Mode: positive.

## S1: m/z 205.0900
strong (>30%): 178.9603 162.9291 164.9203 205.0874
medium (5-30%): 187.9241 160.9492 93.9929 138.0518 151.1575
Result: Reads as inorganic or metal-containing ion. Elutes at 1.6 min.

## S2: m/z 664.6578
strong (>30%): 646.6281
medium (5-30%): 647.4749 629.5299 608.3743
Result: Tentative composition C43H86NO3+. A better scan would help confirm this. Elutes at 25.4 min.

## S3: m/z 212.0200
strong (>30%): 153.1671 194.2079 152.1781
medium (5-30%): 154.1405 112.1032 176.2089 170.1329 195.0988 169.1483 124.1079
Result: Tentative composition C9H10NOS2+. A better scan would help confirm this. Some main peaks are unassigned, so the spectrum may be mixed. Elutes at 3.5 min.

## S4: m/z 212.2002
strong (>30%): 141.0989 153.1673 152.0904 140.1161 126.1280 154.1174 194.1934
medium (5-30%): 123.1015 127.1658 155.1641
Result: Tentative composition C13H26NO+. Some main peaks are unassigned, so the spectrum may be mixed. Elutes at 25.6 min.

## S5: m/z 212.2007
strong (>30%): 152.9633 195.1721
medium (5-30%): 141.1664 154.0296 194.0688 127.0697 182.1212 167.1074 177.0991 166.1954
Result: Tentative composition C13H26NO+. A better scan would help confirm this. Some main peaks are unassigned, so the spectrum may be mixed. Elutes at 0.3 min.

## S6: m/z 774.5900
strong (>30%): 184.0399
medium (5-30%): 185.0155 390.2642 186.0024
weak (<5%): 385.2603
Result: Tentative composition C43H83NO8P+. Elutes at 19.8 min.

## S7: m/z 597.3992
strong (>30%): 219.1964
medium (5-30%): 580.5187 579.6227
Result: Ranked ion formulas (unconfirmed): C33H57O9+ 0.15. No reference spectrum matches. Elutes at 9.2 min.

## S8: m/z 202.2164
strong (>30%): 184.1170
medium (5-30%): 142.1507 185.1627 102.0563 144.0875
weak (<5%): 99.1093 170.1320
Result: Tentative composition C12H28NO+. A better scan would help confirm this. Some main peaks are unassigned, so the spectrum may be mixed. Elutes at 1.1 min.

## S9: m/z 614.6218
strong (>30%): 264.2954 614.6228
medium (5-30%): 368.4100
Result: Tentative composition C42H80NO+. This ion alone may not settle the call. Some main peaks are unassigned, so the spectrum may be mixed. Elutes at 25.2 min.

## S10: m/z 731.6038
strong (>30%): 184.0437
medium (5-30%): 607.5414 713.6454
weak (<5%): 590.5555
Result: Tentative composition C41H84N2O6P+. Elutes at 19.9 min.

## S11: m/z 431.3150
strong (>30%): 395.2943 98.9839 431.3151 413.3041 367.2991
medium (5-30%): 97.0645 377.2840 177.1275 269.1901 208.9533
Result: Likely CC(CCCC(C)C1CCC2C3C(O)CC4=CC(=O)CCC4(C)C3CCC12C)C(=O)O (C27H42O4, [M+H]+). Class: Steroids and steroid derivatives. Elutes at 4.7 min.
Annotated peaks: 431.3151 = C27H43O4+ (precursor); 413.3041 = C27H41O3+ (H2O lost); 395.2943 = C27H39O2+ (2 H2O lost); 377.2840 = C27H37O+ (3 H2O lost); 367.2991 = C26H39O+ (CH2O2 + H2O lost); 269.1901 = C19H25O+; 177.1275 = C12H17O+; 97.0645 = C6H9O+
Possible structures for C27H42O4 [M+H]+ (probability): CC(CCCC(C)C1CCC2C3C(O)CC4=CC(=O)CCC4(C)C3CCC12C)C(=O)O 85%; CC(CCCC(C)C1C(O)CC2C3CC=C4CC(=O)CCC4(C)C3CCC21C)C(=O)O 3%; none of these 12%

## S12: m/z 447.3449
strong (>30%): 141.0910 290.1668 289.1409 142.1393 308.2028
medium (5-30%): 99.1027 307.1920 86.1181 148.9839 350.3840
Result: Tentative composition C28H47O4+. Some main peaks are unassigned, so the spectrum may be mixed. Elutes at 23.6 min.

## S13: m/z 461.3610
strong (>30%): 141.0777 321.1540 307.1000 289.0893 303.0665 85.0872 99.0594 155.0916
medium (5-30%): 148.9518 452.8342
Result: Tentative composition C29H49O4+. A better scan would help confirm this. Some main peaks are unassigned, so the spectrum may be mixed. Elutes at 15.6 min.

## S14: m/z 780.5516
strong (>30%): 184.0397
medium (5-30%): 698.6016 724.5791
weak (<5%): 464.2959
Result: Likely the lipid PC 36:5 (C44H78NO8P, [M+H]+). Elutes at 16.0 min.
Annotated peaks: 184.0397 = C11H6NO2+

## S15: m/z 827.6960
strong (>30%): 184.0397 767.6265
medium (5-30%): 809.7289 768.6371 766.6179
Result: A weak lead: SM 43:2;O2, C48H95N2O6P, [M+H]+. A better scan would help confirm this. Elutes at 23.7 min.
Annotated peaks: 767.6265 = C46H88O6P+ (C2H8N2 lost); 184.0397 = C11H6NO2+

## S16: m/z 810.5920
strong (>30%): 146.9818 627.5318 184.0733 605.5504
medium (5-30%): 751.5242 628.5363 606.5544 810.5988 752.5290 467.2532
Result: Tentative composition C44H86NNaO8P+. A better scan would help confirm this. Elutes at 21.9 min.
Annotated peaks: 810.5988 = C44H86NNaO8P+ (precursor); 751.5242 = C41H77NaO8P+ (C3H9N lost); 467.2532 = C23H41NaO6P+; 146.9818 = C2H5NaO4P+

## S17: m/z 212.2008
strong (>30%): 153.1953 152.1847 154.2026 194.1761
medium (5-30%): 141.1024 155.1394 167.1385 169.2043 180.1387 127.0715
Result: Tentative composition C13H26NO+. A better scan would help confirm this. Some main peaks are unassigned, so the spectrum may be mixed. Elutes at 9.0 min.

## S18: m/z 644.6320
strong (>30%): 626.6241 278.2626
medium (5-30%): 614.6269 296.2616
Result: Ion formula C43H82NO2+; adduct and structure open. A better scan would help confirm this. Elutes at 24.6 min.

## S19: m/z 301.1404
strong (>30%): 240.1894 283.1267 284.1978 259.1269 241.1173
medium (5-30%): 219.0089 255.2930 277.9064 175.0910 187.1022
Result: Ion formula C16H22NaO4+; adduct and structure open. This ion alone may not settle the call. Some main peaks are unassigned, so the spectrum may be mixed. Elutes at 0.6 min.

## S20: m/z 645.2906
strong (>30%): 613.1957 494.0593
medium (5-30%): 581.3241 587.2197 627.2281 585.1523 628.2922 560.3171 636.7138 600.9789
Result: Ion formula C35H41N4O8+; adduct and structure open. A better scan would help confirm this. Some main peaks are unassigned, so the spectrum may be mixed. Elutes at 2.5 min.

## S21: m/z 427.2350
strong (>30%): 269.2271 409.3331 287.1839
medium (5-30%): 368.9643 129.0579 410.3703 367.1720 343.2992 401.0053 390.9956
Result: Tentative composition C21H36N2O5P+. Elutes at 4.8 min.

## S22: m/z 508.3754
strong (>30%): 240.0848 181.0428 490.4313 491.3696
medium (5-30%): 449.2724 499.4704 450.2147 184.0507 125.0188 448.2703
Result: Tentative composition C26H55NO6P+. A better scan would help confirm this. Elutes at 9.9 min.

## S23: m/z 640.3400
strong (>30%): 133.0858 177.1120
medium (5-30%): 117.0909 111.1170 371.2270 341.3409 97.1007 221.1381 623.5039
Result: By mass alone: 111.1170 C8H15+, 97.1007 C7H13+. No confident formula. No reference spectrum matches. Elutes at 12.1 min.

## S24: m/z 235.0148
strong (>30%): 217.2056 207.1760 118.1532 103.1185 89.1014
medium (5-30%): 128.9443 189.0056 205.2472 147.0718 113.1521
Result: Ion formula C8H8N2NaO3S+; adduct and structure open. This ion alone may not settle the call. Some main peaks are unassigned, so the spectrum may be mixed. Elutes at 2.7 min.

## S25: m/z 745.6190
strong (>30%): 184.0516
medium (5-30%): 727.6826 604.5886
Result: Tentative composition C42H86N2O6P+. Elutes at 20.8 min.

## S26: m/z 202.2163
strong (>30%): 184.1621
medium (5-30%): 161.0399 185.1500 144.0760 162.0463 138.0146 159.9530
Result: Tentative composition C12H28NO+. Some main peaks are unassigned, so the spectrum may be mixed. Elutes at 1.8 min.

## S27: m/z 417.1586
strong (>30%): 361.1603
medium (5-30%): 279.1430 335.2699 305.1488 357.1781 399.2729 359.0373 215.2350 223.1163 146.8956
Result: Tentative composition C19H31O6P2+. A better scan would help confirm this. Some main peaks are unassigned, so the spectrum may be mixed. Elutes at 12.6 min.

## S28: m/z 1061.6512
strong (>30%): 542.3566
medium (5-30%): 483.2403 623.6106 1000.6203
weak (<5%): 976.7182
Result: Tentative composition C52H100N2NaO14P2+. A better scan would help confirm this. Some main peaks are unassigned, so the spectrum may be mixed. Elutes at 7.0 min.

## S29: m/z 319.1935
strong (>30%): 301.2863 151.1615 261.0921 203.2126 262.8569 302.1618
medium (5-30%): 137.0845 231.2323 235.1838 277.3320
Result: Tentative composition C15H28NO6+. What was isolated is the M+1 isotope of that ion. Elutes at 8.3 min.

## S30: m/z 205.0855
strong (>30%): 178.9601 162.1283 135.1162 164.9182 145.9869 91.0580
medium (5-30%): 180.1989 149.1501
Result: Tentative composition C12H13O3+. A better scan would help confirm this. Elutes at 7.1 min.

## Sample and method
Organism or sample type: Homo sapiens
MS platform: LTQ Velos ETD
Material: blood plasma
Clinical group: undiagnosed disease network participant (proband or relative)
Method: LC-MS/MS lipidomics positive mode
Dataset: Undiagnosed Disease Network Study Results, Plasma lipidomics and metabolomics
